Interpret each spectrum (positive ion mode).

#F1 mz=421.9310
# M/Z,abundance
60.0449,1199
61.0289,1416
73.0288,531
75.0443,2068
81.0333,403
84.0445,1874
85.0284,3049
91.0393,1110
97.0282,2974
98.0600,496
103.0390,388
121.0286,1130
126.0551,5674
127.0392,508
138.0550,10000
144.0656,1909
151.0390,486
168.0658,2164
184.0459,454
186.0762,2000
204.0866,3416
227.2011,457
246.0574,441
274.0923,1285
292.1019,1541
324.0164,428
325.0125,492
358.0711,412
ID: By mass alone: 168.0658 C8H10NO3+, 144.0656 C6H10NO3+, 138.0550 C7H8NO2+, 127.0392 C6H7O3+, 126.0551 C6H8NO2+, 97.0282 C5H5O2+, 91.0393 C3H7O3+, 85.0284 C4H5O2+, 84.0445 C4H6NO+, 75.0443 C3H7O2+, 73.0288 C3H5O2+, 61.0289 C2H5O2+, 60.0449 C2H6NO+. No formula scored well. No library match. Eluted at 14 s.

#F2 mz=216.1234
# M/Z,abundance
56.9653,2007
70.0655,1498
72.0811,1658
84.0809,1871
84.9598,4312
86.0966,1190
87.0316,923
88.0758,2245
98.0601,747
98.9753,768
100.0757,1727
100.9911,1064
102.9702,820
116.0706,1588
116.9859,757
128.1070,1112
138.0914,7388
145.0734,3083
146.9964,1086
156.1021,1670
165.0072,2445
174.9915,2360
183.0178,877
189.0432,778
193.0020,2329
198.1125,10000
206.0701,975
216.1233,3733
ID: Ion C10H18NO4+, likely [M+H]+ of C10H17NO4; structure open. Eluted at 19 s.
Assigned peaks: 70.0655: C4H8N+ (loss of C6H10O4) | 72.0811: C4H10N+ (loss of C6H8O4) | 84.0809: C5H10N+ (loss of C5H8O4) | 86.0966: C5H12N+ (loss of C5H6O4) | 88.0758: C4H10NO+ (loss of C6H8O3) | 98.0601: C5H8NO+ (loss of C5H10O3) | 100.0757: C5H10NO+ (loss of C5H8O3) | 116.0706: C5H10NO2+ (loss of C5H8O2) | 128.1070: C7H14NO+ (loss of C3H4O3) | 138.0914: C8H12NO+ (loss of C2H6O3) | 156.1021: C8H14NO2+ (loss of C2H4O2) | 198.1125: C10H16NO3+ (loss of H2O) | 216.1233: C10H18NO4+ precursor

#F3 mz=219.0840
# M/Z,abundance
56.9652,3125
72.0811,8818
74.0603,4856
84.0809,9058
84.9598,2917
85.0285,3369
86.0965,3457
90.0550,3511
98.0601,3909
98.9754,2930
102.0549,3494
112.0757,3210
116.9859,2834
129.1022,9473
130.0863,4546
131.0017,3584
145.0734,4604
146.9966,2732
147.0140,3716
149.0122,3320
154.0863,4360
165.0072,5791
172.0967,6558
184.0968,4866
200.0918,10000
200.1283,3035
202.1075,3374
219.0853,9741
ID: By mass alone: 154.0863 C8H12NO2+, 112.0757 C6H10NO+, 102.0549 C4H8NO2+, 98.0601 C5H8NO+, 90.0550 C3H8NO2+, 84.0809 C5H10N+, 74.0603 C3H8NO+, 72.0811 C4H10N+. No formula scored well. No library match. Eluted at 20 s.

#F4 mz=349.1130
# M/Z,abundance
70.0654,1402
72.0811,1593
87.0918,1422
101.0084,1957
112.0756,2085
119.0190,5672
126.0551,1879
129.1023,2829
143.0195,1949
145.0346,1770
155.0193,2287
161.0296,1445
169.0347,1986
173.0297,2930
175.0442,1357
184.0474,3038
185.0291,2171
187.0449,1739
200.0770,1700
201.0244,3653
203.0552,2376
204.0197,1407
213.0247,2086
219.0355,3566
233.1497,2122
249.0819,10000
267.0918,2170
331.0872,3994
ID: Mass differences fit C6H10O4 to 203.0552. By mass alone: 129.1023 C6H13N2O+, 126.0551 C6H8NO2+, 112.0756 C6H10NO+, 87.0918 C4H11N2+, 72.0811 C4H10N+, 70.0654 C4H8N+. No formula scored well. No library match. Eluted at 20 s.

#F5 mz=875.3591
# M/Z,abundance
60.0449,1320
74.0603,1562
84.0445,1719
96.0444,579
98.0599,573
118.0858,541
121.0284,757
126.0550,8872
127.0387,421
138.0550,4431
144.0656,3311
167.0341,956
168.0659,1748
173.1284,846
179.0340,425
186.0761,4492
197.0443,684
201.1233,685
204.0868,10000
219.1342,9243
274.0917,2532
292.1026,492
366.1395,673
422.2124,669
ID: Tentative composition C34H59N4O22+. Eluted at 30 s.
Assigned peaks: 60.0449: C2H6NO+ | 74.0603: C3H8NO+ | 84.0445: C4H6NO+ | 96.0444: C5H6NO+ | 98.0599: C5H8NO+ | 118.0858: C5H12NO2+ | 121.0284: C7H5O2+ | 126.0550: C6H8NO2+ | 127.0387: C6H7O3+ | 138.0550: C7H8NO2+ | 144.0656: C6H10NO3+ | 167.0341: C8H7O4+ | 168.0659: C8H10NO3+ | 173.1284: C8H17N2O2+ | 179.0340: C9H7O4+ | 186.0761: C8H12NO4+ | 197.0443: C9H9O5+ | 201.1233: C9H17N2O3+ | 204.0868: C8H14NO5+ | 219.1342: C9H19N2O4+ | 274.0917: C11H16NO7+ | 292.1026: C11H18NO8+ | 366.1395: C14H24NO10+

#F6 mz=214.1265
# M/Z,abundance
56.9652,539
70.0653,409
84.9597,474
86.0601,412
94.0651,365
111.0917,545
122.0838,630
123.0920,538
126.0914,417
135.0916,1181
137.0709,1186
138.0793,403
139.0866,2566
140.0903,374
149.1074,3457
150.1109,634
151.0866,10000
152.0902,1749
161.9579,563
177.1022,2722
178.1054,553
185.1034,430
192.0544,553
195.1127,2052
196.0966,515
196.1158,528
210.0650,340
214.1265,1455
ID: Ion C10H17N2O3+, likely [M+H]+ of C10H16N2O3; structure open. The selected precursor is its M+1 isotope peak. Eluted at 40 s.

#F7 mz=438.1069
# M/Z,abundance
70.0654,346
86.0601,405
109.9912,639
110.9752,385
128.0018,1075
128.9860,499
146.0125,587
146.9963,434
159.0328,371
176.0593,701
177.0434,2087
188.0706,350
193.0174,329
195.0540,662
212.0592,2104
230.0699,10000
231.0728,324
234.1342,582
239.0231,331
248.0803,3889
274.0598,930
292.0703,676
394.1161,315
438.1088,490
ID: Candidate ion formulas, none certain: C21H22NNaO6P+, score 0.18. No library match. Eluted at 55 s.

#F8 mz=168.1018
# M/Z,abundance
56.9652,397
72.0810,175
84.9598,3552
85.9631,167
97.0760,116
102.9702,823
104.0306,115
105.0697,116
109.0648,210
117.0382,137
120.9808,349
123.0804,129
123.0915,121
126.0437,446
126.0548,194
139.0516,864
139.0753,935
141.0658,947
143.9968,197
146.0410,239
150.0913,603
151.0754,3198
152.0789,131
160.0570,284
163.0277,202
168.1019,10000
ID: Ion C9H14NO2+, likely [M+H]+ of C9H13NO2; structure open. Eluted at 58 s.

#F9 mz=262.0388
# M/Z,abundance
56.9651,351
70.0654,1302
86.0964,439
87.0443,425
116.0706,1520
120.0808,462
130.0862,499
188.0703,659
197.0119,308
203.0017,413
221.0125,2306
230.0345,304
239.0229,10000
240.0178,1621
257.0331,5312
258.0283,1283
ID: Likely metal adduct ion. Eluted at 74 s.

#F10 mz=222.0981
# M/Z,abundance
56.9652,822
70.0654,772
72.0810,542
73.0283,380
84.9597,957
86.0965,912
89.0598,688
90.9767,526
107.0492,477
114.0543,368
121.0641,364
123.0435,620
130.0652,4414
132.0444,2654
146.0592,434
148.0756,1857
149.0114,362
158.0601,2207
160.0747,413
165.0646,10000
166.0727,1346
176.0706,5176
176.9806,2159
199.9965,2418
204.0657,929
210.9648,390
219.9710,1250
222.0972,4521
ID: Ion C9H12N5O2+, likely [M+H]+ of C9H11N5O2; structure open. Eluted at 79 s.

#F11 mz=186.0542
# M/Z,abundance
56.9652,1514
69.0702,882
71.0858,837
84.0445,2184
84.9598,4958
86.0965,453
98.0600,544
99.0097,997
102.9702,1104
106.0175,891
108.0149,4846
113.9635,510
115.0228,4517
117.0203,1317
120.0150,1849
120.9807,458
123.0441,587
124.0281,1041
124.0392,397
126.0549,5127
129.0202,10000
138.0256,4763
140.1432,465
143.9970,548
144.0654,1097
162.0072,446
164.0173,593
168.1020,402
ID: By mass alone: 123.0441 C7H7O2+, 98.0600 C5H8NO+, 84.0445 C4H6NO+. No formula scored well. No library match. Eluted at 87 s.

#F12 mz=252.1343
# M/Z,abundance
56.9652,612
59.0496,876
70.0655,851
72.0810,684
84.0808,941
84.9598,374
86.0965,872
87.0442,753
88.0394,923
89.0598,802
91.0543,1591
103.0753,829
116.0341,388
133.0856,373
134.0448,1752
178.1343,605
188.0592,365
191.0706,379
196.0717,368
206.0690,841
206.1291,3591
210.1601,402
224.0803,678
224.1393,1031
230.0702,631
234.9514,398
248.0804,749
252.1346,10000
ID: Tentative composition C12H18N3O3+. This ion alone may not settle the call. Eluted at 121 s.
Assigned peaks: 59.0496: C3H7O+ (loss of C9H11N3O2) | 70.0655: C4H8N+ (loss of C8H10N2O3) | 72.0810: C4H10N+ (loss of C8H8N2O3) | 84.0808: C5H10N+ (loss of C7H8N2O3) | 86.0965: C5H12N+ (loss of C7H6N2O3) | 87.0442: C4H7O2+ (loss of C8H11N3O) | 88.0394: C3H6NO2+ (loss of C9H12N2O) | 91.0543: C7H7+ (loss of C5H11N3O3) | 103.0753: C5H11O2+ (loss of C7H7N3O) | 116.0341: C4H6NO3+ (loss of C8H12N2) | 178.1343: C10H16N3+ (loss of C2H2O3) | 191.0706: C11H11O3+ (loss of CH7N3) | 196.0717: C8H10N3O3+ (loss of C4H8) | 206.0690: C10H10N2O3+• | 206.1291: C11H16N3O+ (loss of CH2O2) | 224.1393: C11H18N3O2+ (loss of CO) | 252.1346: C12H18N3O3+ precursor

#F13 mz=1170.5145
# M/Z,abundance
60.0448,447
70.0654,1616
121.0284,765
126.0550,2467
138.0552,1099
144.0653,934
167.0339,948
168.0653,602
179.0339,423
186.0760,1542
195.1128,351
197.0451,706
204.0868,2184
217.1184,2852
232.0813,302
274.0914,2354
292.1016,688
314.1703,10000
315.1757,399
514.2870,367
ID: Tentative composition C52H84NO28+. Eluted at 123 s.

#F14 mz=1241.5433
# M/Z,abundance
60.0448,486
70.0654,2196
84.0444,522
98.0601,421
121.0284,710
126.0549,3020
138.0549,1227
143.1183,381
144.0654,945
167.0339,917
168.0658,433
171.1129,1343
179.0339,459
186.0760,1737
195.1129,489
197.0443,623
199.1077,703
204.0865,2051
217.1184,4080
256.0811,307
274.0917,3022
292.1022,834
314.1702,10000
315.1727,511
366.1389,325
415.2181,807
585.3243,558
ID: By mass alone: 171.1129 C8H15N2O2+, 144.0654 C6H10NO3+, 138.0549 C7H8NO2+, 126.0549 C6H8NO2+, 84.0444 C4H6NO+, 70.0654 C4H8N+. No formula scored well. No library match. Eluted at 132 s.

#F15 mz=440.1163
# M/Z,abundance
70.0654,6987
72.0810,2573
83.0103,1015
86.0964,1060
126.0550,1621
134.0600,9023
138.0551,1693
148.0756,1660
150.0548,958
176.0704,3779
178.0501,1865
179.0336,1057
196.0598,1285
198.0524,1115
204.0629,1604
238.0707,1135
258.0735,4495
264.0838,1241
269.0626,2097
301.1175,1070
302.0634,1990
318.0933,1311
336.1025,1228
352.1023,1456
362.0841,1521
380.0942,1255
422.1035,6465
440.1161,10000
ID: Ion C17H23NNaO11+, likely [M+Na]+ of C17H23NO11; structure open. This ion alone may not settle the call. Eluted at 134 s.
Assigned peaks: 70.0654: C4H8N+ | 72.0810: C4H10N+ | 83.0103: C2H4NaO2+ | 86.0964: C5H12N+ | 126.0550: C6H8NO2+ | 134.0600: C8H8NO+ | 138.0551: C7H8NO2+ | 148.0756: C9H10NO+ | 150.0548: C8H8NO2+ | 176.0704: C10H10NO2+ | 178.0501: C9H8NO3+ | 179.0336: C9H7O4+ | 196.0598: C9H10NO4+ | 198.0524: C10H9NNaO2+ | 204.0629: C9H11NNaO3+ | 238.0707: C11H12NO5+ | 258.0735: C12H13NNaO4+ (loss of C5H10O7) | 264.0838: C11H15NNaO5+ (loss of C6H8O6) | 269.0626: C10H14NaO7+ (loss of C7H9NO4) | 302.0634: C13H13NNaO6+ (loss of C4H10O5) | 352.1023: C16H18NO8+ (loss of CH5NaO3) | 362.0841: C15H17NNaO8+ (loss of C2H6O3) | 380.0942: C15H19NNaO9+ (loss of C2H4O2) | 440.1161: C17H23NNaO11+ precursor

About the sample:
Species: Homo sapiens
Acquired on: Q Exactive
Study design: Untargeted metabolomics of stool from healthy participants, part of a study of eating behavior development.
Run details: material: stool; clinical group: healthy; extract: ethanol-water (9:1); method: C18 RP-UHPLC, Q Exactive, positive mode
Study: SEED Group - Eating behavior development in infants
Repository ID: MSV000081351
